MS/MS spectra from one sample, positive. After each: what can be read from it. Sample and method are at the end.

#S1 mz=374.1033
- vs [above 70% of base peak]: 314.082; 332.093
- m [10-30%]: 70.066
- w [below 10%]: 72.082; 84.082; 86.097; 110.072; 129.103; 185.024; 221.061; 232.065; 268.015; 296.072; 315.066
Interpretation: Ion formula probably C22H16NO5+. This ion alone may not settle the call. (p = 0.59). Elutes at 4.9 min.
Annotated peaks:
314.082 = C20H12NO3+ loss of C2H4O2
315.066 = C20H11O4+ loss of C2H5NO
332.093 = C20H14NO4+ loss of C2H2O

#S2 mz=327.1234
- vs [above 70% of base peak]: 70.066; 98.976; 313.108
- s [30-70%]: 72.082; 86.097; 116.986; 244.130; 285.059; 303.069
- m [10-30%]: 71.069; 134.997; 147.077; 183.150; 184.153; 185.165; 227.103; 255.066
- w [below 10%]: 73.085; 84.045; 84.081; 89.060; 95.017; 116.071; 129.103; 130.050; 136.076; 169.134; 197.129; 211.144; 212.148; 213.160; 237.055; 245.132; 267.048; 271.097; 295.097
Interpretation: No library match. No confident formula. Fragments with one fitting formula: 169.134 C9H17N2O+, 147.077 C5H11N2O3+, 86.097 C5H12N+. Elutes at 4.9 min.

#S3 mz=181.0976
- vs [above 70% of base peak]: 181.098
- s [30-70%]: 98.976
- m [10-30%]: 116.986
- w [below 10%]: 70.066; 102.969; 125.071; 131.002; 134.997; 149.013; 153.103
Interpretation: Ion formula probably C9H13N2O2+. Possibly formed in the source. Elutes at 5.0 min.

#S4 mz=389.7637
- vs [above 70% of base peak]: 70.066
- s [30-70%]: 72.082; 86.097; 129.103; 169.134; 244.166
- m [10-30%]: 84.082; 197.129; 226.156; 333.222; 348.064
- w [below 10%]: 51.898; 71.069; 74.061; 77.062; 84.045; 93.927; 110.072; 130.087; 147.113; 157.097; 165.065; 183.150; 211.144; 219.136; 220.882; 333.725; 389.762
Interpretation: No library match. No confident formula. Fragments with one fitting formula: 169.134 C9H17N2O+, 147.113 C6H15N2O2+, 129.103 C6H13N2O+, 86.097 C5H12N+. Elutes at 5.0 min.

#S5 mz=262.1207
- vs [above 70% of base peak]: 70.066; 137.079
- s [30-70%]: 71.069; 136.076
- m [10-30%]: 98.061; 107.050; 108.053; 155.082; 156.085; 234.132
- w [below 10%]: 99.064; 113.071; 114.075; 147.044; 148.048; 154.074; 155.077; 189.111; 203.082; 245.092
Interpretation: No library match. No confident formula. Fragments with one fitting formula: 155.082 C7H11N2O2+, 136.076 C8H10NO+, 107.050 C7H7O+, 98.061 C5H8NO+. Elutes at 5.0 min.

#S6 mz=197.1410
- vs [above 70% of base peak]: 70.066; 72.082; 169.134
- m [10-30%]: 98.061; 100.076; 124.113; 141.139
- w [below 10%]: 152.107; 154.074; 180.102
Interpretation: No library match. No confident formula. Fragments with one fitting formula: 169.134 C9H17N2O+, 141.139 C8H17N2+, 124.113 C8H14N+, 100.076 C5H10NO+, 98.061 C5H8NO+. Elutes at 5.0 min.

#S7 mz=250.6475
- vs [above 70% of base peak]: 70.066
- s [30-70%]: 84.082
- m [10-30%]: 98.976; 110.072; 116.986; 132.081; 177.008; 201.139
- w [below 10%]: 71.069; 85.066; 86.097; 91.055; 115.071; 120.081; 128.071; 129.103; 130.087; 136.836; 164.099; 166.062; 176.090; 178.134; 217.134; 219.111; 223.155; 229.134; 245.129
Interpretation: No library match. No confident formula. Elutes at 5.0 min.

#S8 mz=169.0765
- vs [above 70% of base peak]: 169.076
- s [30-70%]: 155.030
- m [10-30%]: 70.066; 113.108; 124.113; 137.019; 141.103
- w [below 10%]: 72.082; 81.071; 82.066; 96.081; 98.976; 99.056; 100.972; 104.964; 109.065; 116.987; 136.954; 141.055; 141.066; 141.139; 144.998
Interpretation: Ion formula probably C11H9N2+. This spectrum alone may not be enough to confirm it. Elutes at 5.0 min.

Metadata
Organism: Pseudomonas putida
Mass spectrometer: Q Exactive
Preparation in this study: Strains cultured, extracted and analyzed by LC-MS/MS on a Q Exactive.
Strain: PC2
Dataset: Tiny Earth JGI strains Batch 1
